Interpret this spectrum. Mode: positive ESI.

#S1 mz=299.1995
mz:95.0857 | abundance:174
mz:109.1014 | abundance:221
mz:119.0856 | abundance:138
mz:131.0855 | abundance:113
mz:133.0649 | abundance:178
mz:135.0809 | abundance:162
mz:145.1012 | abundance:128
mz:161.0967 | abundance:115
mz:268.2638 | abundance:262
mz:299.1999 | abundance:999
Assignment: Fragments with one fitting formula: 145.1012 C11H13+, 135.0809 C9H11O+, 131.0855 C10H11+, 119.0856 C9H11+, 109.1014 C8H13+, 95.0857 C7H11+. Formula: undetermined. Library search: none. Retention time: 4.5 min.

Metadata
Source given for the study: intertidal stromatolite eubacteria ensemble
Mass spectrometer: Q Exactive
Preparation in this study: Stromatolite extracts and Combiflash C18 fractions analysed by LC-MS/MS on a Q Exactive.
Setting: intertidal pool
Title: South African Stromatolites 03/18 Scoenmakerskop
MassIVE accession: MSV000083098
